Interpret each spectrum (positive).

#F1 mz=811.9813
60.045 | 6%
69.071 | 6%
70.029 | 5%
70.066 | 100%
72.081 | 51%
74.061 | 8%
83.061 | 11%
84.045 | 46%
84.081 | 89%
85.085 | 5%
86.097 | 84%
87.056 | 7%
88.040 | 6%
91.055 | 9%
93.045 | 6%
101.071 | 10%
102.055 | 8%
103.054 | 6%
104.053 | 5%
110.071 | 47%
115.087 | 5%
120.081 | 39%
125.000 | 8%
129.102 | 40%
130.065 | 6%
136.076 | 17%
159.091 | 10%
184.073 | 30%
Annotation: Low-mass fragments fit 159.091 C10H11N2+, 130.065 C9H8N+, 120.081 C8H10N+, 110.071 C5H8N3+, 103.054 C8H7+, 102.055 C4H8NO2+, 101.071 C4H9N2O+, 93.045 C5H5N2+, 91.055 C7H7+, 88.040 C3H6NO2+, 87.056 C3H7N2O+, 86.097 C5H12N+, 84.081 C5H10N+, 84.045 C4H6NO+, 83.061 C4H7N2+, 74.061 C3H8NO+, 72.081 C4H10N+, 70.066 C4H8N+, 69.071 C5H9+, 60.045 C2H6NO+. No confident formula. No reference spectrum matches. tR 6.0 min.

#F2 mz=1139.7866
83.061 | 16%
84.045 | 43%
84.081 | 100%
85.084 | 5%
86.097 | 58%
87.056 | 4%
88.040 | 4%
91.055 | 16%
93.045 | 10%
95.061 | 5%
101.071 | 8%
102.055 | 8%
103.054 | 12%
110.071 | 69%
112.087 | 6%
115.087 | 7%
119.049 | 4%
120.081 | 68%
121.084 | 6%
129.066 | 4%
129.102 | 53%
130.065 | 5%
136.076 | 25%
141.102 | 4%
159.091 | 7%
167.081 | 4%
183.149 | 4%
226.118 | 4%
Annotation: Low-mass fragments fit 159.091 C10H11N2+, 130.065 C9H8N+, 120.081 C8H10N+, 115.087 C5H11N2O+, 112.087 C5H10N3+, 110.071 C5H8N3+, 103.054 C8H7+, 102.055 C4H8NO2+, 101.071 C4H9N2O+, 95.061 C5H7N2+, 93.045 C5H5N2+, 91.055 C7H7+, 86.097 C5H12N+, 84.081 C5H10N+, 84.045 C4H6NO+, 83.061 C4H7N2+. No confident formula. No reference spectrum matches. tR 6.1 min.

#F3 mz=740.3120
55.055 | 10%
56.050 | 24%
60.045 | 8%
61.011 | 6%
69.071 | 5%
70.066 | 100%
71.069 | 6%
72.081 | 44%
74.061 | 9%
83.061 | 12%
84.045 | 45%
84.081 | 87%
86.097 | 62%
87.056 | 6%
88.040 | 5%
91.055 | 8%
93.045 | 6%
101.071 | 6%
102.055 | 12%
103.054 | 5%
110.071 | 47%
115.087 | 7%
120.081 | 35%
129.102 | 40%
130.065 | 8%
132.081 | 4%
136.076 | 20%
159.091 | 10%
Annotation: Low-mass fragments fit 159.091 C10H11N2+, 130.065 C9H8N+, 120.081 C8H10N+, 115.087 C5H11N2O+, 110.071 C5H8N3+, 103.054 C8H7+, 102.055 C4H8NO2+, 101.071 C4H9N2O+, 93.045 C5H5N2+, 91.055 C7H7+, 87.056 C3H7N2O+, 86.097 C5H12N+, 84.081 C5H10N+, 84.045 C4H6NO+, 83.061 C4H7N2+, 74.061 C3H8NO+, 72.081 C4H10N+, 70.066 C4H8N+, 60.045 C2H6NO+, 56.050 C3H6N+, 55.055 C4H7+. No confident formula. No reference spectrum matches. tR 6.1 min.

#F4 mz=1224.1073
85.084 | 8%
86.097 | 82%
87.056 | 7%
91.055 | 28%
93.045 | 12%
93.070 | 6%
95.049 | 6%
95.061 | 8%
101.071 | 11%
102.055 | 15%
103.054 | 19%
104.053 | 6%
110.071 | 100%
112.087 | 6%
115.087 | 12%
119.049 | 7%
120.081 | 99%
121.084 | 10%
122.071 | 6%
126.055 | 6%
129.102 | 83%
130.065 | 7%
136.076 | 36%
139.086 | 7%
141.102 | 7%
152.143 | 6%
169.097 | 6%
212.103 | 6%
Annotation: Low-mass fragments fit 152.143 C10H18N+, 130.065 C9H8N+, 122.071 C6H8N3+, 120.081 C8H10N+, 115.087 C5H11N2O+, 112.087 C5H10N3+, 110.071 C5H8N3+, 103.054 C8H7+, 102.055 C4H8NO2+, 101.071 C4H9N2O+, 95.061 C5H7N2+, 95.049 C6H7O+, 93.070 C7H9+, 93.045 C5H5N2+, 91.055 C7H7+, 87.056 C3H7N2O+, 86.097 C5H12N+. No confident formula. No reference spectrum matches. tR 6.1 min.

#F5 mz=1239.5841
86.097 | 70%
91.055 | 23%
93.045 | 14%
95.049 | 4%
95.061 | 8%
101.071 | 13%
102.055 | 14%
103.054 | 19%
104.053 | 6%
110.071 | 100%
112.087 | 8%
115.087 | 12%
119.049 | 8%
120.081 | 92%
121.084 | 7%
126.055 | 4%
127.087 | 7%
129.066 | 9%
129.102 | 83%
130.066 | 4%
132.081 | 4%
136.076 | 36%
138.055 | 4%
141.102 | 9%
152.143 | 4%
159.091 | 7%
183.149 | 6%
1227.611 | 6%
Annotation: Low-mass fragments fit 159.091 C10H11N2+, 129.066 C5H9N2O2+, 120.081 C8H10N+, 115.087 C5H11N2O+, 112.087 C5H10N3+, 110.071 C5H8N3+, 103.054 C8H7+, 102.055 C4H8NO2+, 101.071 C4H9N2O+, 95.061 C5H7N2+, 93.045 C5H5N2+, 91.055 C7H7+, 86.097 C5H12N+. No confident formula. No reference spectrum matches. tR 6.1 min.

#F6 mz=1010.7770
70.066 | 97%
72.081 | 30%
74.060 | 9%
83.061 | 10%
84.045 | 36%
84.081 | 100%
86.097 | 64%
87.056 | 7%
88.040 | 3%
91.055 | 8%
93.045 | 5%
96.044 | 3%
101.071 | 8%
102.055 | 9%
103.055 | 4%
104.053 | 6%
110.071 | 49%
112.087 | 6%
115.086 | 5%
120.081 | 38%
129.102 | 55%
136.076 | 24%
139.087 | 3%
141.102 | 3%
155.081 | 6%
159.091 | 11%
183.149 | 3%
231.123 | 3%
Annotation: Low-mass fragments fit 159.091 C10H11N2+, 120.081 C8H10N+, 115.086 C5H11N2O+, 112.087 C5H10N3+, 110.071 C5H8N3+, 102.055 C4H8NO2+, 101.071 C4H9N2O+, 93.045 C5H5N2+, 91.055 C7H7+, 87.056 C3H7N2O+, 86.097 C5H12N+, 84.081 C5H10N+, 84.045 C4H6NO+, 83.061 C4H7N2+, 74.060 C3H8NO+, 72.081 C4H10N+, 70.066 C4H8N+. No confident formula. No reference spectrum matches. tR 6.1 min.

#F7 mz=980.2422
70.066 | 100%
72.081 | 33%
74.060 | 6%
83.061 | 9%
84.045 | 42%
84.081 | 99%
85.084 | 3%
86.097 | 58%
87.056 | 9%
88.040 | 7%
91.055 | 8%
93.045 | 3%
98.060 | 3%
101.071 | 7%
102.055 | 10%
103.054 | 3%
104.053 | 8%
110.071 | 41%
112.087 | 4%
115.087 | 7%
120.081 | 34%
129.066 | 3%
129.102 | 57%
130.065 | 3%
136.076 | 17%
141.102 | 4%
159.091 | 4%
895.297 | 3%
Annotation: Low-mass fragments fit 120.081 C8H10N+, 115.087 C5H11N2O+, 110.071 C5H8N3+, 102.055 C4H8NO2+, 101.071 C4H9N2O+, 91.055 C7H7+, 88.040 C3H6NO2+, 87.056 C3H7N2O+, 86.097 C5H12N+, 84.081 C5H10N+, 84.045 C4H6NO+, 83.061 C4H7N2+, 74.060 C3H8NO+, 72.081 C4H10N+, 70.066 C4H8N+. No confident formula. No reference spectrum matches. tR 6.1 min.

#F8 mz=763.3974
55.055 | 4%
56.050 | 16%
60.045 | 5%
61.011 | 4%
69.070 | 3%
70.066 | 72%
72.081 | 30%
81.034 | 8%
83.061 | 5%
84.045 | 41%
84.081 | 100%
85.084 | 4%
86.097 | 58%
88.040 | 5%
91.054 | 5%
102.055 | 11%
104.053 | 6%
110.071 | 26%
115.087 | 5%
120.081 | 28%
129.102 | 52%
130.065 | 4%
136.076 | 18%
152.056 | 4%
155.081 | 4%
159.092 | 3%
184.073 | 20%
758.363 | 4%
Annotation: Low-mass fragments fit 120.081 C8H10N+, 110.071 C5H8N3+, 102.055 C4H8NO2+, 91.054 C7H7+, 86.097 C5H12N+, 84.081 C5H10N+, 84.045 C4H6NO+, 81.034 C5H5O+, 72.081 C4H10N+, 70.066 C4H8N+, 56.050 C3H6N+. No confident formula. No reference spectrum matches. tR 6.2 min.

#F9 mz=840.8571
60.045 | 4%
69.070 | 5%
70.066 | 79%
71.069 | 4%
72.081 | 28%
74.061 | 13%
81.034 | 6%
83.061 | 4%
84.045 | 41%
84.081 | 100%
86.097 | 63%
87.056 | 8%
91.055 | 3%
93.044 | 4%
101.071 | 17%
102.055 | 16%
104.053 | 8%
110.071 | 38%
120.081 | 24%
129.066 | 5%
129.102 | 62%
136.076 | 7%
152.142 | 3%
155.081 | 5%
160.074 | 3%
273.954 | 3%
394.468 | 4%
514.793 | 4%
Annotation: Low-mass fragments fit 120.081 C8H10N+, 110.071 C5H8N3+, 102.055 C4H8NO2+, 101.071 C4H9N2O+, 87.056 C3H7N2O+, 86.097 C5H12N+, 84.081 C5H10N+, 84.045 C4H6NO+, 81.034 C5H5O+, 74.061 C3H8NO+, 72.081 C4H10N+, 70.066 C4H8N+. No confident formula. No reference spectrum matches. tR 6.2 min.

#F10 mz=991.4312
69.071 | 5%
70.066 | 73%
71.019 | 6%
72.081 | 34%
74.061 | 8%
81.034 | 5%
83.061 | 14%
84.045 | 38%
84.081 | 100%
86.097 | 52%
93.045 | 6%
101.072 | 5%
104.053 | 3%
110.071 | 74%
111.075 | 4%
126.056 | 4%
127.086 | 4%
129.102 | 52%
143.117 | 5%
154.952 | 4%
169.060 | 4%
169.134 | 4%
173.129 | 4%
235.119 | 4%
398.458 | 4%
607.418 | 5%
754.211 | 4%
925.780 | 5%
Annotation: Low-mass fragments fit 110.071 C5H8N3+, 93.045 C5H5N2+, 86.097 C5H12N+, 84.081 C5H10N+, 84.045 C4H6NO+, 83.061 C4H7N2+, 81.034 C5H5O+, 74.061 C3H8NO+, 72.081 C4H10N+, 70.066 C4H8N+, 69.071 C5H9+. No confident formula. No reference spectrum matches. tR 6.3 min.

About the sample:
Organism or sample type: Mus musculus
Instrument: Q Exactive Plus
Health: acute Chagas disease
Treatment: infected, vehicle (water)
Method: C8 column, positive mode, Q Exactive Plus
Strain: C3H/HeJ
Time: 17 days after infection
Material: oesophagus
Data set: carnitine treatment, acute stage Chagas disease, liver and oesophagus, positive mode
